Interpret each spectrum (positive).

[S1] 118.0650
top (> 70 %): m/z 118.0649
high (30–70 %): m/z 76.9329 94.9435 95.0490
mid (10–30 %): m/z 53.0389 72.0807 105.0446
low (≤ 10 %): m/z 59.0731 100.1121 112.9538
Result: Ion formula C8H8N+; adduct and structure open. RT = 13.4 min

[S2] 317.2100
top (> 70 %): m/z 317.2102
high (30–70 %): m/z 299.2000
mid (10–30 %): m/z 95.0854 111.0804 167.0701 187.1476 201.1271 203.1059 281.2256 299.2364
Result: Probably FA 20:6;O, C20H28O3, as [M+H]+. Estimated probability 0.76. RT = 13.3 min.
Peak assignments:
- 95.0854 = C7H11+
- 111.0804 = C7H11O+
- 167.0701 = C9H11O3+
- 187.1476 = C14H19+
- 201.1271 = C14H17O+
- 203.1059 = C13H15O2+
- 299.2000 = C20H27O2+
- 317.2102 = precursor

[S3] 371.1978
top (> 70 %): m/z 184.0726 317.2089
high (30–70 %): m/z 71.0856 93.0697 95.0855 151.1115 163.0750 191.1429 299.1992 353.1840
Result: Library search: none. No formula scored well. Low-mass fragments fit 151.1115 C10H15O+, 95.0855 C7H11+, 93.0697 C7H9+, 71.0856 C5H11+. RT = 13.2 min

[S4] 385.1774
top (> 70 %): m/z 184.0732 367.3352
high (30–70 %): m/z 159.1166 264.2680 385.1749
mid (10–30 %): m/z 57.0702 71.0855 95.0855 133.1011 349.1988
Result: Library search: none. No formula scored well. Low-mass fragments fit 159.1166 C12H15+, 133.1011 C10H13+, 95.0855 C7H11+, 71.0855 C5H11+, 57.0702 C4H9+. RT = 13.5 min

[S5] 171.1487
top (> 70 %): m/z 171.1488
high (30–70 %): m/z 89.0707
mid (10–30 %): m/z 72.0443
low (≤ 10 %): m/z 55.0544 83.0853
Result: C9H19N2O+; most likely C9H18N2O as [M+H]+. No structure assigned. Estimated probability 0.90. RT = 13.0 min.
Peak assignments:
- 55.0544 = C4H7+
- 72.0443 = C3H6NO+
- 83.0853 = C6H11+
- 89.0707 = C3H9N2O+
- 171.1488 = precursor
Ranked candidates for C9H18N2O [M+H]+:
- 0.28 3-Cyclohexyl-1,1-dimethylurea, CN(C)C(=O)NC1CCCCC1
- 0.72 something else

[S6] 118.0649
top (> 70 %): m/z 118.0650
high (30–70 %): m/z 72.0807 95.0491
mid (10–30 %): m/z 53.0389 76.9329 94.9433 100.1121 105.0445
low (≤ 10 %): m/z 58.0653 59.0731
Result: Ion formula C8H8N+; adduct and structure open. RT = 13.1 min

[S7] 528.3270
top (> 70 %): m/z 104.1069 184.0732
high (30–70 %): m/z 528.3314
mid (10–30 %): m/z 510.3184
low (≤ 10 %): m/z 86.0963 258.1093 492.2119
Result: A weak lead: LPC 16:0;O2, C24H50NO9P, [M+H]+. Estimated probability 0.87. RT = 13.3 min.
Peak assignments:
- 86.0963 = C5H12N+
- 104.1069 = C5H14NO+
- 184.0732 = C5H15NO4P+
- 258.1093 = C8H21NO6P+
- 510.3184 = C24H49NO8P+
- 528.3314 = precursor

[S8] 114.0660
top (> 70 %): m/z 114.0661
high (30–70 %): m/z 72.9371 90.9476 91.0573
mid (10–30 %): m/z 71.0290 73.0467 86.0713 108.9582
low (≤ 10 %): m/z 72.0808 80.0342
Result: Best ion formula, uncertain: C4H8N3O+. The call may need more than this one scan. Much of the strong signal is not assigned to this ion. RT = 13.1 min

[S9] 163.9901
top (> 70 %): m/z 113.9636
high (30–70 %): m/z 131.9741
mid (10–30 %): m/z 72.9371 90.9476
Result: Reads as inorganic or metal-containing ion. Estimated probability 0.80. RT = 13.4 min

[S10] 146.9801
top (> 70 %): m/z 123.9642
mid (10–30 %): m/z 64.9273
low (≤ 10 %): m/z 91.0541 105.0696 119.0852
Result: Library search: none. No formula scored well. RT = 13.4 min

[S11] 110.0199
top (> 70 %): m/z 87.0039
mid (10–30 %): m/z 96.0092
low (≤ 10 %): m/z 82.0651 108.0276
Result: Probably not a sample metabolite as such: magnesium adduct ion, MgC2H4N3O+. Estimated probability 0.92. RT = 13.1 min

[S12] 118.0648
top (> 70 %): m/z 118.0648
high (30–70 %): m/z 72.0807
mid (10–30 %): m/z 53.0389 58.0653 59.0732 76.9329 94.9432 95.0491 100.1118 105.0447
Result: Ion formula C8H8N+; adduct and structure open. RT = 13.0 min

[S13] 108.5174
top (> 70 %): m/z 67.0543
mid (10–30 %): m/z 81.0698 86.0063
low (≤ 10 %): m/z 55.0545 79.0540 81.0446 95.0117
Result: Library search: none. No formula scored well. RT = 13.2 min

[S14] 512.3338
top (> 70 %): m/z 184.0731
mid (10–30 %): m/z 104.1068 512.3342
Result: A weak lead: LPC 16:0;O, C24H50NO8P, [M+H]+. Estimated probability 0.99. RT = 13.3 min.
Peak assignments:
- 104.1068 = C5H14NO+
- 184.0731 = C5H15NO4P+
- 512.3342 = precursor

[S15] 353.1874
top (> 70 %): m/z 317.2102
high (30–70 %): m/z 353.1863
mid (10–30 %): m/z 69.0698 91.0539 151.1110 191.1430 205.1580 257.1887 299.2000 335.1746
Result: Best ion formula, uncertain: C20H30ClO3+. Estimated probability 0.76. RT = 13.3 min.
Peak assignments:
- 69.0698 = C5H9+
- 91.0539 = C7H7+
- 151.1110 = C10H15O+
- 191.1430 = C13H19O+
- 205.1580 = C14H21O+
- 257.1887 = C18H25O+
- 299.2000 = C20H27O2+
- 317.2102 = C20H29O3+
- 353.1863 = precursor

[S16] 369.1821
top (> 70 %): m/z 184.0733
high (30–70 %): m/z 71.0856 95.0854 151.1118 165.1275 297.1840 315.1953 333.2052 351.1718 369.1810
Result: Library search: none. Candidate ion formulas, none certain: C20H30ClO4+ (score 0.17, explains 100%). Neutral losses: H2O to 351.1718, HCl to 333.2052. Low-mass fragments fit 165.1275 C11H17O+, 151.1118 C10H15O+, 95.0854 C7H11+, 71.0856 C5H11+. RT = 13.5 min

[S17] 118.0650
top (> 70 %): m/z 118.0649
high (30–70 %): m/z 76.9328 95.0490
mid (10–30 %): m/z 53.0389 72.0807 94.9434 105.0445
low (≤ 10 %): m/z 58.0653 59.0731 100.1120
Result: Ion formula C8H8N+; adduct and structure open. RT = 13.3 min

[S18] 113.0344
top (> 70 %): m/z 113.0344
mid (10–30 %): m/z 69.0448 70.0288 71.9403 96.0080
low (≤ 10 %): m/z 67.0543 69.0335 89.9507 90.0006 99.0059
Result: Likely Uracil, O=c1cc[nH]c(=O)[nH]1 (C4H4N2O2, [M+H]+). Estimated probability 0.83. RT = 13.2 min.
Peak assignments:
- 69.0448 = C3H5N2+
- 70.0288 = C3H4NO+
- 96.0080 = C4H2NO2+
- 113.0344 = precursor
Ranked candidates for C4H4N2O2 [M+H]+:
- 0.83 Uracil, O=c1cc[nH]c(=O)[nH]1
- 0.17 something else

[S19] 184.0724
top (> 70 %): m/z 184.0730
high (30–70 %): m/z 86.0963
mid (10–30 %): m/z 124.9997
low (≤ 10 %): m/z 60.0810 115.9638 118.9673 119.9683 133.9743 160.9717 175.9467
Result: Best ion formula, uncertain: C5H15NO4P+. A better scan would help confirm this. Estimated probability 0.79. RT = 13.3 min.
Peak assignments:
- 60.0810 = C3H10N+
- 86.0963 = C5H12N+
- 124.9997 = C2H6O4P+
- 184.0730 = precursor

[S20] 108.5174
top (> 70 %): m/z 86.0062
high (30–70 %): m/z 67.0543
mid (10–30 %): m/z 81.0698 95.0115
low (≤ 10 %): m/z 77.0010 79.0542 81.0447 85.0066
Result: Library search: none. No formula scored well. RT = 13.4 min

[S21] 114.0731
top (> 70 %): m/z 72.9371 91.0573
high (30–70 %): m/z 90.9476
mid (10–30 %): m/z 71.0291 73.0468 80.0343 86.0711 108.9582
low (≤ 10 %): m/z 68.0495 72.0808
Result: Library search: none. No formula scored well. RT = 13.1 min

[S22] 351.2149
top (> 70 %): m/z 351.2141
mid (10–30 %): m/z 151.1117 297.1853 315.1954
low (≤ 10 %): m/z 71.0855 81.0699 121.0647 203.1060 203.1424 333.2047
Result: Best ion formula, uncertain: C20H31O5+. Estimated probability 0.86. RT = 13.4 min.
Peak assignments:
- 71.0855 = C5H11+
- 81.0699 = C6H9+
- 121.0647 = C8H9O+
- 151.1117 = C10H15O+
- 203.1060 = C13H15O2+
- 203.1424 = C14H19O+
- 297.1853 = C20H25O2+
- 315.1954 = C20H27O3+
- 333.2047 = C20H29O4+
- 351.2141 = precursor

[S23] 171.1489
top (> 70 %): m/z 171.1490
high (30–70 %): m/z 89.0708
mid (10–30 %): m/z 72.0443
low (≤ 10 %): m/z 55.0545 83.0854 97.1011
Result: C9H19N2O+; most likely C9H18N2O as [M+H]+. No structure assigned. Estimated probability 0.89. RT = 13.2 min.
Peak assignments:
- 55.0545 = C4H7+
- 72.0443 = C3H6NO+
- 83.0854 = C6H11+
- 89.0708 = C3H9N2O+
- 97.1011 = C7H13+
- 171.1490 = precursor
Ranked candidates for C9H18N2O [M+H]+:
- 0.28 3-Cyclohexyl-1,1-dimethylurea, CN(C)C(=O)NC1CCCCC1
- 0.72 something else

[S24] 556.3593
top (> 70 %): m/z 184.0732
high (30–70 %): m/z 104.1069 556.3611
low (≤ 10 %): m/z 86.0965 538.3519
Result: A weak lead: LPC 18:0;O2, C26H54NO9P, [M+H]+. Estimated probability 0.79. RT = 13.2 min.
Peak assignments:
- 86.0965 = C5H12N+
- 104.1069 = C5H14NO+
- 184.0732 = C5H15NO4P+
- 556.3611 = precursor

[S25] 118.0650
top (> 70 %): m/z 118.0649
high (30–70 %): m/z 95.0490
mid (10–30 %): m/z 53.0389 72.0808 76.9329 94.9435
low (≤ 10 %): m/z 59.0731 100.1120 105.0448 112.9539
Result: Ion formula C8H8N+; adduct and structure open. RT = 13.5 min

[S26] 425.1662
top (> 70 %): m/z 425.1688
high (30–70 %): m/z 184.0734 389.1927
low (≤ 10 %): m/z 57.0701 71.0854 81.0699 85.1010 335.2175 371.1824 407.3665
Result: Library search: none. No formula scored well. Low-mass fragments fit 85.1010 C6H13+, 81.0699 C6H9+, 71.0854 C5H11+, 57.0701 C4H9+. RT = 13.4 min

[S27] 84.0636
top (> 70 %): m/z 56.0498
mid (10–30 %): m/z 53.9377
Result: C4H7N2+; most likely C4H6N2 as [M+H]+. No structure assigned. What was isolated is the M+1 isotope of that ion. Estimated probability 0.82. RT = 13.4 min

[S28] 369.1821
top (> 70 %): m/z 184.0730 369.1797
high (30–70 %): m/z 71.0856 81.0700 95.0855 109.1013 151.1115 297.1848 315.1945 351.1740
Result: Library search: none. No formula scored well. Low-mass fragments fit 151.1115 C10H15O+, 109.1013 C8H13+, 95.0855 C7H11+, 81.0700 C6H9+, 71.0856 C5H11+. RT = 13.3 min

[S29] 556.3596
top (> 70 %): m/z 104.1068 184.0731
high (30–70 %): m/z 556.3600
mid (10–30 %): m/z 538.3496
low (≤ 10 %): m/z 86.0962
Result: A weak lead: LPC 18:0;O2, C26H54NO9P, [M+H]+. Estimated probability 0.79. RT = 13.3 min.
Peak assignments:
- 86.0962 = C5H12N+
- 104.1068 = C5H14NO+
- 184.0731 = C5H15NO4P+
- 538.3496 = C26H53NO8P+
- 556.3600 = precursor

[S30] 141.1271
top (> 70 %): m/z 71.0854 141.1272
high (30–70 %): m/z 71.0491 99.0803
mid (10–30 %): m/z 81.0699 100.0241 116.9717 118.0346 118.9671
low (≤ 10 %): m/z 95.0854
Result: C9H17O+; most likely C9H16O as [M+H]+. No structure assigned. Estimated probability 0.72. RT = 13.0 min.
Peak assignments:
- 71.0491 = C4H7O+
- 71.0854 = C5H11+
- 81.0699 = C6H9+
- 95.0854 = C7H11+
- 99.0803 = C6H11O+
- 141.1272 = precursor

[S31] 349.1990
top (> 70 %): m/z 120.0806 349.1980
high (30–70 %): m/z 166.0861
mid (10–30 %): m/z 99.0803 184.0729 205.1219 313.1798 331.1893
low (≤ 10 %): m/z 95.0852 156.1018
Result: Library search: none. Candidate ion formulas, none certain: C15H30ClN4O3+ (score 0.10, explains 93%). Neutral losses: H2O to 331.1893. Low-mass fragments fit 156.1018 C8H14NO2+, 120.0806 C8H10N+, 99.0803 C6H11O+, 95.0852 C7H11+. Often a marker: 120.0806 (phenylalanine immonium); isomers are possible. RT = 13.5 min

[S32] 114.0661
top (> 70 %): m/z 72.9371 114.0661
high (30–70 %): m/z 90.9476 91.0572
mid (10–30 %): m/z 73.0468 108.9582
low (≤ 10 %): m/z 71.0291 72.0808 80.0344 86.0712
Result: Best ion formula, uncertain: C4H8N3O+. The call may need more than this one scan. Much of the strong signal is not assigned to this ion. RT = 13.2 min

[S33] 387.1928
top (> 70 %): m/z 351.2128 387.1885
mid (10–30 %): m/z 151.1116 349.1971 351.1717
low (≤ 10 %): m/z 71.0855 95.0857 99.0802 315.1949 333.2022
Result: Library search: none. No formula scored well. Neutral losses: 2 H2O to 351.1717. Low-mass fragments fit 151.1116 C10H15O+, 99.0802 C6H11O+, 95.0857 C7H11+, 71.0855 C5H11+. RT = 13.3 min

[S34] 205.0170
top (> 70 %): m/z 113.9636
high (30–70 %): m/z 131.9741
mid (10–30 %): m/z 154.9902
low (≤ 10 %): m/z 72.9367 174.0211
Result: Reads as inorganic or metal-containing ion. Estimated probability 0.80. RT = 13.4 min

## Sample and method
Source: Homo sapiens
Material: cord serum
Method: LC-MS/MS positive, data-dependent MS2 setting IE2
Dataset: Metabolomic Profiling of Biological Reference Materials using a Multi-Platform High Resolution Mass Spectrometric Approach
